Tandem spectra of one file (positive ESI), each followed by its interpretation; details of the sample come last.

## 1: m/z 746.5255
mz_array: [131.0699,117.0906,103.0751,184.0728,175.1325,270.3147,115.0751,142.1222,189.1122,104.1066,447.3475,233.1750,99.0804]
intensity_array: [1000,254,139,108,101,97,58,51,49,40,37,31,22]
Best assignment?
C36H76NO14+; most likely C36H72O14 as [M+NH4]+. No structure assigned. (p = 0.73). Retention 589 s.
Candidates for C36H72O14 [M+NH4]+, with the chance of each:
- 10% CC(O)COC(C)COC(C)COC(C)COC(C)COC(C)COC(C)COC(C)COC(C)COC(C)COC(C)COC(C)C(=O)O (in silico)
- 5% CC(O)COC(C)COC(C)COC(C)COC(C)COC(C)COC(C)COC(C)COC(C)COC(C)COC(C)COCCC(=O)O
- 85% other
Fragment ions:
- m/z 270.3147 C18H40N+
- m/z 189.1122 C9H17O4+
- m/z 184.0728 C9H12O4+•
- m/z 175.1325 C9H19O3+
- m/z 131.0699 C6H11O3+
- m/z 117.0906 C6H13O2+
- m/z 115.0751 C6H11O2+
- m/z 103.0751 C5H11O2+

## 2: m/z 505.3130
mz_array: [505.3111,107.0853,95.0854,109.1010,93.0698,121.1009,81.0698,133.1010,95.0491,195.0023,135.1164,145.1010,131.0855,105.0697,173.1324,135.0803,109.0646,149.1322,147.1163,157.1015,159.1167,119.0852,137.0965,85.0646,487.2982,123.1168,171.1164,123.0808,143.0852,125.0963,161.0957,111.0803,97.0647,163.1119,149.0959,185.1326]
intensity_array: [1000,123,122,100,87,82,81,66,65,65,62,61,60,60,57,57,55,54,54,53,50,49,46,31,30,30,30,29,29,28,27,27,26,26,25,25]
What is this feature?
C27H46NaO7+; most likely C27H46O7 as [M+Na]+. No structure assigned. (p = 0.82). Retention 614 s.
Fragment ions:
- m/z 505.3111 C27H46NaO7+ (precursor)
- m/z 185.1326 C14H17+
- m/z 173.1324 C13H17+
- m/z 171.1164 C13H15+
- m/z 163.1119 C11H15O+
- m/z 161.0957 C11H13O+
- m/z 159.1167 C12H15+
- m/z 157.1015 C12H13+
- m/z 149.1322 C11H17+
- m/z 149.0959 C10H13O+
- m/z 147.1163 C11H15+
- m/z 143.0852 C11H11+
- m/z 137.0965 C9H13O+
- m/z 135.1164 C10H15+
- m/z 135.0803 C9H11O+
- m/z 131.0855 C10H11+
- m/z 125.0963 C8H13O+
- m/z 123.1168 C9H15+
- m/z 123.0808 C8H11O+
- m/z 119.0852 C9H11+
- m/z 111.0803 C7H11O+
- m/z 109.1010 C8H13+
- m/z 109.0646 C7H9O+
- m/z 107.0853 C8H11+
- m/z 105.0697 C8H9+
- m/z 97.0647 C6H9O+
- m/z 95.0854 C7H11+
- m/z 95.0491 C6H7O+
- m/z 93.0698 C7H9+
- m/z 85.0646 C5H9O+
- m/z 81.0698 C6H9+

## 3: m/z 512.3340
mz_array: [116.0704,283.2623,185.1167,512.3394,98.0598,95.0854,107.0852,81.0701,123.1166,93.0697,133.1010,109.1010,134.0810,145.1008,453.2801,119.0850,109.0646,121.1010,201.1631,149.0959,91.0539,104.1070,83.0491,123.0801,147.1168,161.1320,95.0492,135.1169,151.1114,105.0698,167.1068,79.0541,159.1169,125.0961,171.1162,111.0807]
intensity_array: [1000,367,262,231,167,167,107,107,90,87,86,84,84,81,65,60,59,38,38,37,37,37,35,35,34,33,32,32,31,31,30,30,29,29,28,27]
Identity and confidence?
Candidate ion formulas, none certain: C24H51NO8P+, score 0.69. If right, neutral C24H50NO8P, [M+H]+. If C24H51NO8P+: peaks explained: 283.2623 C18H35O2+, 185.1167 C10H17O3+, 134.0810 C5H12NO3+, 123.1166 C9H15+, 119.0850 C9H11+, 116.0704 C5H10NO2+, 109.1010 C8H13+, 109.0646 C7H9O+, 107.0852 C8H11+, 98.0598 C5H8NO+, 95.0854 C7H11+, 93.0697 C7H9+, 81.0701 C6H9+. Retention 620 s.

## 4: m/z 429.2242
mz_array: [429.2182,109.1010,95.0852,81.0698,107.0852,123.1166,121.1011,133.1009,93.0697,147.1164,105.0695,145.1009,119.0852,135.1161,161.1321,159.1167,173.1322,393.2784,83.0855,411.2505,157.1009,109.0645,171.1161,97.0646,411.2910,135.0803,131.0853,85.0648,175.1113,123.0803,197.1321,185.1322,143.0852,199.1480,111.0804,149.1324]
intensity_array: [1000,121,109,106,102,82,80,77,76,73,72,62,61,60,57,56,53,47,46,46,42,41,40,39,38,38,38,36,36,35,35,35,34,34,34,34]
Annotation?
Fragments with one fitting formula: 173.1322 C13H17+, 171.1161 C13H15+, 161.1321 C12H17+, 159.1167 C12H15+, 157.1009 C12H13+, 149.1324 C11H17+, 147.1164 C11H15+, 143.0852 C11H11+, 135.1161 C10H15+, 135.0803 C9H11O+, 131.0853 C10H11+, 123.1166 C9H15+, 123.0803 C8H11O+, 119.0852 C9H11+, 111.0804 C7H11O+, 109.1010 C8H13+, 109.0645 C7H9O+, 107.0852 C8H11+, 105.0695 C8H9+, 97.0646 C6H9O+, 95.0852 C7H11+, 93.0697 C7H9+, 85.0648 C5H9O+, 83.0855 C6H11+, 81.0698 C6H9+. Candidate ion formulas, none certain: C18H38O9P+, score 0.22; C23H34NaO6+, score 0.10. Retention 621 s.

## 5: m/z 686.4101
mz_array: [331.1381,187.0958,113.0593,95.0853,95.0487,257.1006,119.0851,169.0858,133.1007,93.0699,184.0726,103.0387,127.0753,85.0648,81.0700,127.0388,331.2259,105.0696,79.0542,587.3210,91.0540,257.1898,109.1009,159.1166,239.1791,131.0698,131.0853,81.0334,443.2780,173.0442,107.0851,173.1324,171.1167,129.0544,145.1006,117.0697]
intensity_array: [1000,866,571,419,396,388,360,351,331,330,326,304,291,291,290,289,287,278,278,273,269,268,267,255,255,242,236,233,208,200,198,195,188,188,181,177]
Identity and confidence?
Candidate ion formulas, none certain: C35H60NO12+, score 0.73. If right, neutral C35H56O12, [M+NH4]+. If C35H60NO12+: main product ions: 587.3210 C33H47O9+, 331.2259 C21H31O3+, 331.1381 C15H23O8+, 257.1898 C18H25O+, 257.1006 C12H17O6+, 239.1791 C18H23+, 187.0958 C9H15O4+, 173.1324 C13H17+, 173.0442 C7H9O5+, 171.1167 C13H15+, 169.0858 C9H13O3+, 159.1166 C12H15+, 131.0853 C10H11+, 131.0698 C6H11O3+, 129.0544 C6H9O3+, 127.0753 C7H11O2+, 127.0388 C6H7O3+, 119.0851 C9H11+, 117.0697 C9H9+, 113.0593 C6H9O2+, 109.1009 C8H13+, 107.0851 C8H11+, 105.0696 C8H9+, 103.0387 C4H7O3+, 95.0853 C7H11+, 95.0487 C6H7O+, 93.0699 C7H9+, 91.0540 C7H7+, 85.0648 C5H9O+, 81.0700 C6H9+, 81.0334 C5H5O+, 79.0542 C6H7+. Retention 622 s.

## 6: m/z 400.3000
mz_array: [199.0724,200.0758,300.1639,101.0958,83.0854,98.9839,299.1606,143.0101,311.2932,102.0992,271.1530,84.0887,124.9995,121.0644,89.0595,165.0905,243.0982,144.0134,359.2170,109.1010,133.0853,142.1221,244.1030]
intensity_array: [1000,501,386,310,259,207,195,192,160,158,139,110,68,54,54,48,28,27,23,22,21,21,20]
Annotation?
Fragments with one fitting formula: 121.0644 C8H9O+, 101.0958 C6H13O+, 89.0595 C4H9O2+, 83.0854 C6H11+. Retention 625 s.

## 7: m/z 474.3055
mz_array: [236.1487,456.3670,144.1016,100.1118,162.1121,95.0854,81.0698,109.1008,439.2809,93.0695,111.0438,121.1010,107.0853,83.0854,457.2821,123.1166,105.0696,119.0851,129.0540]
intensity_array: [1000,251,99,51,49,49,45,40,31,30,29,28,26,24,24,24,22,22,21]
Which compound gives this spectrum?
Ion formula probably C24H44NO8+. (p = 0.77). Retention 628 s.
Fragment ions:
- m/z 236.1487 C10H22NO5+
- m/z 162.1121 C7H16NO3+
- m/z 144.1016 C7H14NO2+
- m/z 109.1008 C8H13+
- m/z 100.1118 C6H14N+
- m/z 95.0854 C7H11+
- m/z 81.0698 C6H9+

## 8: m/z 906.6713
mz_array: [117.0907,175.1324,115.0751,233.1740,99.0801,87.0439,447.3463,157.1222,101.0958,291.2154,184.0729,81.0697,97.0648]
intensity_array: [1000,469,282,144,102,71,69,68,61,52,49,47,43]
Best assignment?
Likely CC(O)COC(C)COC(C)COC(C)COC(C)COC(C)COC(C)COC(C)COC(C)COC(C)COC(C)COC(C)COC(C)COC(C)COC(C)CO (C45H92O16, [M+NH4]+). Likely class: Organooxygen compounds. (p = 0.77). Retention 630 s.
Candidates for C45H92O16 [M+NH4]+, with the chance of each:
- 77% CC(O)COC(C)COC(C)COC(C)COC(C)COC(C)COC(C)COC(C)COC(C)COC(C)COC(C)COC(C)COC(C)COC(C)COC(C)CO
- 23% other
Fragment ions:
- m/z 447.3463 C28H47O4+
- m/z 291.2154 C15H31O5+
- m/z 233.1740 C12H25O4+
- m/z 175.1324 C9H19O3+
- m/z 157.1222 C9H17O2+
- m/z 117.0907 C6H13O2+
- m/z 115.0751 C6H11O2+
- m/z 101.0958 C6H13O+
- m/z 99.0801 C6H11O+
- m/z 97.0648 C6H9O+
- m/z 87.0439 C4H7O2+
- m/z 81.0697 C6H9+

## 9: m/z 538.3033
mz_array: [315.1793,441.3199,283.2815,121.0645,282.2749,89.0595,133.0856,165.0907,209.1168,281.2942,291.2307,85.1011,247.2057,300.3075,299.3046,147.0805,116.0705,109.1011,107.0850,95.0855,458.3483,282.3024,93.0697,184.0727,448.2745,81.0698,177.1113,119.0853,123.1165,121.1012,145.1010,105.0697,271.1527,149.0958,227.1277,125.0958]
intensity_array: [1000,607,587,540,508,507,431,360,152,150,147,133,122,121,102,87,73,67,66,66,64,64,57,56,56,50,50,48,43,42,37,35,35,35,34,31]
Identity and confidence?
[M+NH4]+ of C25H44O9S; a weak lead is CCCCCCCCCc1ccc(OCCOCCOCCOCCOCCOS(=O)(=O)O)cc1 or something close to it. (p = 0.51). Retention 631 s.
Candidates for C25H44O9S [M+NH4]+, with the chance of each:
- 29% CCCCCCCCCc1ccc(OCCOCCOCCOCCOCCOS(=O)(=O)O)cc1
- 9% CCCCCCC(C)(C)c1ccc(OCCOCCOCCOCCOCCOS(=O)(=O)O)cc1 (in silico)
- 62% other
Fragment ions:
- m/z 441.3199 C25H45O6+ loss of H3NO3S
- m/z 315.1793 C16H27O6+
- m/z 291.2307 C19H31O2+
- m/z 247.2057 C17H27O+
- m/z 209.1168 C12H17O3+
- m/z 177.1113 C8H17O4+
- m/z 165.0907 C10H13O2+
- m/z 147.0805 C10H11O+
- m/z 123.1165 C9H15+
- m/z 121.0645 C8H9O+
- m/z 119.0853 C9H11+
- m/z 109.1011 C8H13+
- m/z 107.0850 C8H11+
- m/z 95.0855 C7H11+
- m/z 93.0697 C7H9+
- m/z 89.0595 C4H9O2+
- m/z 85.1011 C6H13+
- m/z 81.0698 C6H9+

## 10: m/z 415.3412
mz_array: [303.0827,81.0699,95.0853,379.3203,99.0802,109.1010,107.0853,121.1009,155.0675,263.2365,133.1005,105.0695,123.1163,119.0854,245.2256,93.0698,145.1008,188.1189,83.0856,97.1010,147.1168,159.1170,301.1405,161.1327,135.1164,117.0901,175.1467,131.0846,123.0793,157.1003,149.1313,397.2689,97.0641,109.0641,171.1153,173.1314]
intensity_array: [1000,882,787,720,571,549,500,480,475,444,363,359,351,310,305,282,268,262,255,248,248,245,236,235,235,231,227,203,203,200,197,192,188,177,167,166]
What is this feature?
C24H47O5+; most likely C24H46O5 as [M+H]+. No structure assigned. Likely class: Fatty Acyls. This scan alone may not settle the call. (p = 0.89). Retention 634 s.
Candidates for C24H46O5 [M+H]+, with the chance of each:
- 32% 2,2-bis(hydroxymethyl)butyl (Z)-12-hydroxyoctadec-9-enoate, CCCCCCC(O)CC=CCCCCCCCC(=O)OCC(CC)(CO)CO
- 68% other
Fragment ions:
- m/z 379.3203 C24H43O3+ loss of 2 H2O
- m/z 188.1189 C13H16O+•
- m/z 173.1314 C13H17+
- m/z 161.1327 C12H17+
- m/z 159.1170 C12H15+
- m/z 157.1003 C12H13+
- m/z 149.1313 C11H17+
- m/z 147.1168 C11H15+
- m/z 135.1164 C10H15+
- m/z 131.0846 C10H11+
- m/z 123.1163 C9H15+
- m/z 123.0793 C8H11O+
- m/z 119.0854 C9H11+
- m/z 117.0901 C6H13O2+
- m/z 109.1010 C8H13+
- m/z 109.0641 C7H9O+
- m/z 107.0853 C8H11+
- m/z 105.0695 C8H9+
- m/z 99.0802 C6H11O+
- m/z 97.1010 C7H13+
- m/z 97.0641 C6H9O+
- m/z 95.0853 C7H11+
- m/z 93.0698 C7H9+
- m/z 83.0856 C6H11+
- m/z 81.0699 C6H9+

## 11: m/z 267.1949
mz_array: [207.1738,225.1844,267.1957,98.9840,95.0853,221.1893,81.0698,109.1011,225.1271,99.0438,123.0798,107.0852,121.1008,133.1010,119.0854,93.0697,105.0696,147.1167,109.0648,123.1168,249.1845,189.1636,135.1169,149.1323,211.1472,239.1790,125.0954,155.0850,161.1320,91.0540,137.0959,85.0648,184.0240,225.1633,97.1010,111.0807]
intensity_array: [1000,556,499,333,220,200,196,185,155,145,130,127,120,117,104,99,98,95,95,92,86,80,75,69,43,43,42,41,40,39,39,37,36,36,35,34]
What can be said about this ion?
C16H27O3+; most likely C16H26O3 as [M+H]+. No structure assigned. (p = 0.72). Retention 638 s.
Candidates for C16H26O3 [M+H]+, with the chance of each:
- 13% CCCCCCCc1oc(CCC(=O)O)c(C)c1C (in silico)
- 3% CCCCCCc1oc(CCCC(=O)O)c(C)c1C (in silico)
- 84% other
Fragment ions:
- m/z 267.1957 C16H27O3+ (precursor)
- m/z 249.1845 C16H25O2+ loss of H2O
- m/z 225.1844 C14H25O2+ loss of C2H2O
- m/z 221.1893 C15H25O+ loss of CH2O2
- m/z 207.1738 C14H23O+ loss of C2H4O2
- m/z 189.1636 C14H21+ loss of C2H6O3
- m/z 161.1320 C12H17+
- m/z 149.1323 C11H17+
- m/z 147.1167 C11H15+
- m/z 135.1169 C10H15+
- m/z 125.0954 C8H13O+
- m/z 123.1168 C9H15+
- m/z 123.0798 C8H11O+
- m/z 119.0854 C9H11+
- m/z 109.1011 C8H13+
- m/z 109.0648 C7H9O+
- m/z 107.0852 C8H11+
- m/z 105.0696 C8H9+
- m/z 99.0438 C5H7O2+
- m/z 95.0853 C7H11+
- m/z 93.0697 C7H9+
- m/z 81.0698 C6H9+

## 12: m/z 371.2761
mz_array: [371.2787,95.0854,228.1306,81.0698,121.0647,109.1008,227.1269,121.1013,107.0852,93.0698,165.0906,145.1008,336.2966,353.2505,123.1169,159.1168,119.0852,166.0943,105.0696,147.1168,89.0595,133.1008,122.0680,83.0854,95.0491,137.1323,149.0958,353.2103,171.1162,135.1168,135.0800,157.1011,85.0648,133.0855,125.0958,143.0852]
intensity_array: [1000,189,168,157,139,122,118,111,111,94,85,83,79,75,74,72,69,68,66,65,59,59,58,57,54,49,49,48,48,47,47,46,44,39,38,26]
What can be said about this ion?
Fragments with one fitting formula: 171.1162 C13H15+, 159.1168 C12H15+, 157.1011 C12H13+, 149.0958 C10H13O+, 147.1168 C11H15+, 143.0852 C11H11+, 137.1323 C10H17+, 135.1168 C10H15+, 135.0800 C9H11O+, 125.0958 C8H13O+, 123.1169 C9H15+, 121.0647 C8H9O+, 119.0852 C9H11+, 109.1008 C8H13+, 107.0852 C8H11+, 105.0696 C8H9+, 95.0854 C7H11+, 95.0491 C6H7O+, 93.0698 C7H9+, 89.0595 C4H9O2+, 85.0648 C5H9O+, 83.0854 C6H11+, 81.0698 C6H9+. Commonly read as 89.0595 (polyethylene glycol unit), though other structures fit. Retention 639 s.

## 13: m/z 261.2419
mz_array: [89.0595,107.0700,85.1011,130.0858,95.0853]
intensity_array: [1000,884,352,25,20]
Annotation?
Likely 2-(2-undecoxyethoxy)ethanol, CCCCCCCCCCCOCCOCCO or a close isomer (C15H32O3, [M+H]+). (p = 0.72). Retention 640 s.
Candidates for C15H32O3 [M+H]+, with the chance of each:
- 72% 2-(2-undecoxyethoxy)ethanol, CCCCCCCCCCCOCCOCCO
- 28% other
Fragment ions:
- m/z 107.0700 C4H11O3+
- m/z 85.1011 C6H13+

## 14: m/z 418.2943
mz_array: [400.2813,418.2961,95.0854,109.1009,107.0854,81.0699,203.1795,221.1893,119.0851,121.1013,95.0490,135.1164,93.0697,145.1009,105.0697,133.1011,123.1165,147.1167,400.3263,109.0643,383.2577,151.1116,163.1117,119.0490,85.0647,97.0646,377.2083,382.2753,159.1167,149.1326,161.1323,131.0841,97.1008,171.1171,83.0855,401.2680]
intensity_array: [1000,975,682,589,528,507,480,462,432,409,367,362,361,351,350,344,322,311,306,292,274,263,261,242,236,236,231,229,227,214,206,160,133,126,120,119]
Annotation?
Composition C25H40NO4+; not identified further. (p = 1.00). Retention 647 s.
Fragment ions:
- m/z 418.2961 C25H40NO4+ (precursor)
- m/z 401.2680 C25H37O4+ loss of NH3
- m/z 383.2577 C25H35O3+ loss of H2O + NH3
- m/z 221.1893 C15H25O+
- m/z 203.1795 C15H23+
- m/z 171.1171 C13H15+
- m/z 163.1117 C11H15O+
- m/z 161.1323 C12H17+
- m/z 159.1167 C12H15+
- m/z 151.1116 C10H15O+
- m/z 149.1326 C11H17+
- m/z 147.1167 C11H15+
- m/z 135.1164 C10H15+
- m/z 123.1165 C9H15+
- m/z 119.0851 C9H11+
- m/z 119.0490 C8H7O+
- m/z 109.1009 C8H13+
- m/z 109.0643 C7H9O+
- m/z 107.0854 C8H11+
- m/z 105.0697 C8H9+
- m/z 97.1008 C7H13+
- m/z 97.0646 C6H9O+
- m/z 95.0854 C7H11+
- m/z 95.0490 C6H7O+
- m/z 93.0697 C7H9+
- m/z 85.0647 C5H9O+
- m/z 83.0855 C6H11+
- m/z 81.0699 C6H9+

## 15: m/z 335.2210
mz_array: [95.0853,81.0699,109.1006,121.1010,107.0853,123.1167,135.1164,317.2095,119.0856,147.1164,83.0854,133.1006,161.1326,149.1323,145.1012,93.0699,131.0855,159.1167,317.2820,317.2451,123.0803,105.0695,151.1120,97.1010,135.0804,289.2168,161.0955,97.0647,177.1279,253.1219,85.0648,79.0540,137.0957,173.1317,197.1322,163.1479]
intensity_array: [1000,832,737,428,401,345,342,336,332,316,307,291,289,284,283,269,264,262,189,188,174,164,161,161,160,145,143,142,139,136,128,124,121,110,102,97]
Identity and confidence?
Composition C20H31O4+; not identified further. This scan alone may not settle the call. (p = 0.98). Retention 660 s.
Fragment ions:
- m/z 317.2095 C20H29O3+ loss of H2O
- m/z 177.1279 C12H17O+
- m/z 173.1317 C13H17+
- m/z 163.1479 C12H19+
- m/z 161.1326 C12H17+
- m/z 161.0955 C11H13O+
- m/z 159.1167 C12H15+
- m/z 151.1120 C10H15O+
- m/z 149.1323 C11H17+
- m/z 147.1164 C11H15+
- m/z 137.0957 C9H13O+
- m/z 135.1164 C10H15+
- m/z 135.0804 C9H11O+
- m/z 131.0855 C10H11+
- m/z 123.1167 C9H15+
- m/z 123.0803 C8H11O+
- m/z 119.0856 C9H11+
- m/z 109.1006 C8H13+
- m/z 107.0853 C8H11+
- m/z 105.0695 C8H9+
- m/z 97.1010 C7H13+
- m/z 97.0647 C6H9O+
- m/z 95.0853 C7H11+
- m/z 93.0699 C7H9+
- m/z 85.0648 C5H9O+
- m/z 83.0854 C6H11+
- m/z 81.0699 C6H9+
- m/z 79.0540 C6H7+

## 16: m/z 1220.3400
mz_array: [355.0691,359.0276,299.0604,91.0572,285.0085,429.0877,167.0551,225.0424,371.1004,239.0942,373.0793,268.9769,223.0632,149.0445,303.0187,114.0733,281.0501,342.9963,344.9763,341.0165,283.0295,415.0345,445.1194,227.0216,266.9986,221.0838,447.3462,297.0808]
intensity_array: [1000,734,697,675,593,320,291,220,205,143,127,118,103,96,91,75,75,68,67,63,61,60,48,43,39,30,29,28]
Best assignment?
Reads as siloxane background ion. (p = 0.95). Retention 673 s.
